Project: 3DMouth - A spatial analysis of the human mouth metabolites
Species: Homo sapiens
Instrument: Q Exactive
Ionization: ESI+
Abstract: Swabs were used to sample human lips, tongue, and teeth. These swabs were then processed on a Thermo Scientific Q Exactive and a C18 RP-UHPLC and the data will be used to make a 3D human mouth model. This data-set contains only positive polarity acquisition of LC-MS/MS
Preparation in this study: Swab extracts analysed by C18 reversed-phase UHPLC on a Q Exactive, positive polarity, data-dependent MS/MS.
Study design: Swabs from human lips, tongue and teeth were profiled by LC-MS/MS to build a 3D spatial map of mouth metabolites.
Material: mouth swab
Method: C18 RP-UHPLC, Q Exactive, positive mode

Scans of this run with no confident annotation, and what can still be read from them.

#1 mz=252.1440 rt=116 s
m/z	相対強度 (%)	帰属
217.107	100	C10H17O5+ (H2O + NH3 lost)
173.081	90
155.070	39
111.044	36	C6H7O2+ (C4H15NO4 lost)
192.077	34
235.082	18
129.055	17	C6H9O3+ (C4H13NO3 lost)
101.060	17	C5H9O2+ (C5H13NO4 lost)
218.110	14
149.071	10
163.028	9
174.084	9
218.056	8
147.065	8	C6H11O4+ (C4H11NO2 lost)
89.060	8	C4H9O2+ (C6H13NO4 lost)
114.092	7
199.096	7	C10H15O4+ (2 H2O + NH3 lost)
107.071	6	C4H11O3+ (C6H11NO3 lost)
83.050	6	C5H7O+ (C5H15NO5 lost)
193.097	5
209.103	4	C8H17O6+ (C2H5N lost)
158.117	4	C8H16NO2+ (C2H6O4 lost)
193.080	4
175.050	4
175.086	3
Result: [M+NH4]+ of C10H18O6; a weak lead is 6-[2-(2-hydroxyethoxy)ethoxy]-6-oxohexanoic acid, O=C(O)CCCCC(=O)OCCOCCO or something close to it.
Possible structures for C10H18O6 [M+NH4]+ (probability): 41% 6-[2-(2-hydroxyethoxy)ethoxy]-6-oxohexanoic acid, O=C(O)CCCCC(=O)OCCOCCO; 22% bis(2-hydroxyethyl) hexanedioate, O=C(CCCCC(=O)OCCO)OCCO; 4% bis(2-hydroxyethyl) 3-methylpentanedioate, CC(CC(=O)OCCO)CC(=O)OCCO; 33% other

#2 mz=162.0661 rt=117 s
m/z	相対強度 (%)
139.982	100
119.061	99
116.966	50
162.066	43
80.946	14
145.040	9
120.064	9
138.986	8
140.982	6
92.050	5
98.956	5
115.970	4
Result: Likely formula C8H7N3O ([M+H]+, ion C8H8N3O+). Some main peaks are unassigned, so the spectrum may be mixed.

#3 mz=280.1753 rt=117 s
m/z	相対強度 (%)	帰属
88.076	100
192.077	19
114.092	18
219.076	17
158.117	15	C8H16NO2+ (C4H10O4 lost)
237.087	15
89.080	12
193.100	11
83.086	10	C6H11+ (C6H15NO6 lost)
175.053	7
89.060	6	C4H9O2+ (C8H17NO4 lost)
107.071	6	C4H11O3+ (C8H15NO3 lost)
193.082	6
149.024	5
149.073	4
86.098	3
262.122	3
Result: Best ion formula, uncertain: C12H26NO6+. A better scan would help confirm this.

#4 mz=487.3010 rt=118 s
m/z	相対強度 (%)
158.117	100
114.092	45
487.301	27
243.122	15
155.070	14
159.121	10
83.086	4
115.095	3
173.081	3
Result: Tentative formulas, best first: C28H43N2O3S+ (89% of fragment height); C24H43N2O8+ (86% of fragment height). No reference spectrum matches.

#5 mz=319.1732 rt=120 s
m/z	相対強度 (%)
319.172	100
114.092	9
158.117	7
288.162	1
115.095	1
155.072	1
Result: Ion formula C13H28NaO7+; adduct and structure open. This ion alone may not settle the call.

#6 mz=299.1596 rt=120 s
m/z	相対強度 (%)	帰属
193.097	100	C10H13N2O2+ (C4H10O3 lost)
123.092	61	C7H11N2+ (C7H12O5 lost)
175.087	32
237.123	20	C12H17N2O3+ (C2H6O2 lost)
89.060	16	C4H9O2+
299.160	16	C14H23N2O5+ (precursor)
214.059	15
194.100	14
107.071	13	C4H11O3+ (C10H12N2O2 lost)
151.087	12	C8H11N2O+ (C6H12O4 lost)
149.071	11	C8H9N2O+ (C6H14O4 lost)
114.092	6	C6H12NO+ (C8H11NO4 lost)
106.065	5	C7H8N+ (C7H15NO5 lost)
135.055	5	C7H7N2O+ (C7H16O4 lost)
124.095	4
176.090	4
211.107	4
158.117	3
238.126	3
149.107	3
Result: Best ion formula, uncertain: C14H23N2O5+.

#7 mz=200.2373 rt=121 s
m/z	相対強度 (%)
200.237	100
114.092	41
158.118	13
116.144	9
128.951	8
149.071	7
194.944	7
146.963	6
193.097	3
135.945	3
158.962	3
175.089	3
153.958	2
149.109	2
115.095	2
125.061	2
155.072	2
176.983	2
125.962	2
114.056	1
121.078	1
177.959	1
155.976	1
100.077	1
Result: Best ion formula, uncertain: C13H30N+.

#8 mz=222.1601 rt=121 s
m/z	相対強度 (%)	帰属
222.160	100	C12H20N3O+ (precursor)
114.092	90	C6H12NO+ (C6H8N2 lost)
149.071	63	C8H9N2O+ (C4H11N lost)
100.076	60	C5H10NO+ (C7H10N2 lost)
75.100	41
158.118	33
155.070	11
121.076	7	C7H9N2+ (C5H11NO lost)
115.095	6
150.074	6
155.975	5
199.096	5
101.079	3
151.087	3
112.076	3
84.081	3
177.957	3
124.076	3
159.121	3
200.972	3
Result: Likely formula C12H19N3O ([M+H]+, ion C12H20N3O+). Likely class: Benzene and substituted derivatives.
Possible structures for C12H19N3O [M+H]+ (probability): 5% 3-(5-amino-2-methylphenyl)-1,1-diethylurea, CCN(CC)C(=O)Nc1cc(N)ccc1C; 5% 3-(3-amino-4-methylphenyl)-1,1-diethylurea, CCN(CC)C(=O)Nc1ccc(C)c(N)c1; 4% 3-(3-amino-2-methylphenyl)-1,1-diethylurea, CCN(CC)C(=O)Nc1cccc(N)c1C; 86% other

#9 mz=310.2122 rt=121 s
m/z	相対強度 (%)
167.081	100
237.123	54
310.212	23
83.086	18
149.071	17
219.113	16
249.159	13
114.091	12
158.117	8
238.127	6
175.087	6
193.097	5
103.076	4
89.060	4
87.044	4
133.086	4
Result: By mass alone: 83.086 C6H11+. Tentative formulas, best first: C16H28N3O3+ (86% of fragment height). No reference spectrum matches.

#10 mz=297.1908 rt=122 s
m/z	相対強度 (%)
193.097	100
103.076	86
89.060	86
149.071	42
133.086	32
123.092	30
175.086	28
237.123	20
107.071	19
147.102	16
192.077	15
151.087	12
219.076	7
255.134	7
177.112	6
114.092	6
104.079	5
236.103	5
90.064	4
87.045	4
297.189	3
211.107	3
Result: Ion formula C13H29O7+; adduct and structure open. Some main peaks are unassigned, so the spectrum may be mixed.

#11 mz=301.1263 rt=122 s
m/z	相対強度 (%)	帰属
301.126	100	C13H18N4NaO3+ (precursor)
114.092	12	C6H12NO+ (C7H6N3NaO2 lost)
158.118	10	C8H16NO2+ (C5H2N3NaO lost)
123.092	5	C7H11N2+ (C6H7N2NaO3 lost)
214.059	4	C9H9N3NaO2+ (C4H9NO lost)
194.101	2
124.095	1
193.097	1	C10H13N2O2+ (C3H5N2NaO lost)
115.095	1
135.055	1	C7H7N2O+ (C6H11N2NaO2 lost)
149.071	1	C8H9N2O+ (C5H9N2NaO2 lost)
159.121	1
245.190	1
155.070	1
215.065	1
176.093	1
89.061	1
Result: Likely formula C13H18N4O3 ([M+Na]+, ion C13H18N4NaO3+). This ion alone may not settle the call.

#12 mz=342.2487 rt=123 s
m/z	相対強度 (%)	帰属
229.191	100
158.118	58	C8H16NO2+ (C7H20O5 lost)
297.191	55	C13H29O7+ (C2H7N lost)
103.076	47	C5H11O2+
114.092	41
89.060	38	C4H9O2+
133.086	31	C6H13O3+
342.248	22	C15H36NO7+ (precursor)
147.102	21	C7H15O3+ (C8H21NO4 lost)
193.097	19
112.076	14
123.092	12
149.071	12
167.118	10
298.194	10
195.123	9	C8H19O5+ (C7H17NO2 lost)
177.112	9	C8H17O4+ (C7H19NO3 lost)
100.112	7
255.134	6
230.195	6
98.097	6
192.077	5
87.045	4
151.086	3
135.055	3
209.138	3
Result: Best ion formula, uncertain: C15H36NO7+. A better scan would help confirm this.

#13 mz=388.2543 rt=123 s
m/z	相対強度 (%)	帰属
89.060	100	C4H9O2+
133.086	67	C6H13O3+
155.070	31
371.227	24	C16H35O9+ (NH3 lost)
177.112	20	C8H17O4+
173.081	9
90.063	6
134.089	6
372.231	5
217.107	5
87.045	4	C4H7O2+
111.044	4	C6H7O2+
283.175	4
114.092	3
Result: Tentatively Octaethylene glycol, OCCOCCOCCOCCOCCOCCOCCOCCO (C16H34O9, [M+NH4]+). Likely class: Organooxygen compounds.
Possible structures for C16H34O9 [M+NH4]+ (probability): 54% Octaethylene glycol, OCCOCCOCCOCCOCCOCCOCCOCCO; 46% other

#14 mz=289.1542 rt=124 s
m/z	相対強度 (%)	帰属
158.117	100	C8H16NO2+ (C6H6NNaO lost)
114.092	47	C6H12NO+ (C8H10NNaO2 lost)
159.121	10
289.156	7	C14H22N2NaO3+ (precursor)
83.086	4	C6H11+
115.095	3
Result: Best ion formula, uncertain: C14H22N2NaO3+. This ion alone may not settle the call.

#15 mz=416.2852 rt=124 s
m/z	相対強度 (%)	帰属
140.068	100
89.060	83	C4H9O2+
133.086	66	C6H13O3+
371.227	49	C16H35O9+ (C2H7N lost)
177.112	20	C8H17O4+
114.092	20
158.120	12
173.083	12
193.100	11
155.072	9
372.236	8
87.045	6	C4H7O2+
134.090	5
217.109	5	C10H17O5+ (C8H25NO4 lost)
216.126	4
90.064	3
123.093	3
283.179	3
131.071	3
149.072	3
Result: Best ion formula, uncertain: C18H42NO9+. Likely class: Organooxygen compounds. A better scan would help confirm this.

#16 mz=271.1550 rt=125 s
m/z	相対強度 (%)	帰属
123.092	100	C7H11N2+ (C8H8N2O lost)
114.092	13	C6H12NO+ (C9H7N3 lost)
124.095	9
163.028	7
271.155	7	C15H19N4O+ (precursor)
149.071	7	C8H9N2O+ (C7H10N2 lost)
124.076	7	C7H10NO+ (C8H9N3 lost)
106.065	7	C7H8N+ (C8H11N3O lost)
256.144	6
108.069	6
158.118	5
156.175	5
Result: Best ion formula, uncertain: C15H19N4O+.
Possible structures for C15H18N4O [M+H]+ (probability): 23% 1,3-bis(5-amino-2-methylphenyl)urea, Cc1ccc(N)cc1NC(=O)Nc1cc(N)ccc1C; 7% 1,3-bis(3-amino-4-methylphenyl)urea, Cc1ccc(NC(=O)Nc2ccc(C)c(N)c2)cc1N; 70% other

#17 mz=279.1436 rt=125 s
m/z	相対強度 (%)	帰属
173.081	100
155.070	81
261.133	37	C12H21O6+ (H2O lost)
217.107	35	C10H17O5+ (C2H6O2 lost)
111.044	30	C6H7O2+ (C6H16O5 lost)
129.055	13	C6H9O3+ (C6H14O4 lost)
174.084	12
83.050	8	C5H7O+ (C7H16O6 lost)
156.074	8
101.060	8	C5H9O2+ (C7H14O5 lost)
262.137	6
89.060	6	C4H9O2+ (C8H14O5 lost)
114.092	5
218.110	5
127.076	4	C7H11O2+ (C5H12O5 lost)
219.076	4
199.096	4
149.023	3
Result: [M+H]+ of C12H22O7; a weak lead is O=C(CCCCC(=O)OCCOCCO)OCCO or something close to it. Likely class: Fatty Acyls.
Possible structures for C12H22O7 [M+H]+ (probability): 27% O=C(CCCCC(=O)OCCOCCO)OCCO; 3% 6-[2-[2-(2-hydroxyethoxy)ethoxy]ethoxy]-6-oxohexanoic acid, O=C(O)CCCCC(=O)OCCOCCOCCO; 70% other

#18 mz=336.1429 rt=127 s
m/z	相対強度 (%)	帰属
336.143	100	C16H19N5NaO2+ (precursor)
214.058	13	C9H9N3NaO2+ (C7H10N2 lost)
114.092	6	C6H12NO+
158.117	4	C8H16NO2+ (C8H3N4Na lost)
319.117	4	C16H16N4NaO2+ (NH3 lost)
145.074	3
215.061	2
188.082	2	C10H10N3O+ (C6H9N2NaO lost)
123.093	1	C7H11N2+
292.162	1
289.214	1
Result: Likely formula C16H19N5O2 ([M+Na]+, ion C16H19N5NaO2+).

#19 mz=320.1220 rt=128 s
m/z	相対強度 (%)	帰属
320.121	100	C13H19N3NaO5+ (precursor)
158.120	18
114.092	14	C6H12NO+
219.076	5
303.095	5	C13H16N2NaO5+ (NH3 lost)
289.212	4
232.069	4	C9H11N3NaO3+ (C4H8O2 lost)
102.092	3	C5H12NO+
214.062	3	C11H8N3O2+ (C2H11NaO3 lost)
188.082	3	C10H10N3O+ (C3H9NaO4 lost)
237.091	2
277.122	2
129.055	2	C6H9O3+ (C7H10N3NaO2 lost)
193.142	2
123.119	2	C9H15+ (C4H4N3NaO5 lost)
304.100	1
87.045	1	C4H7O2+
155.072	1
193.100	1
173.082	1
210.125	1	C10H16N3O2+ (C3H3NaO3 lost)
140.145	1	C9H18N+ (C4HN2NaO5 lost)
159.122	1
202.109	1
123.093	1
99.045	1
Result: Likely formula C13H19N3O5 ([M+Na]+, ion C13H19N3NaO5+).
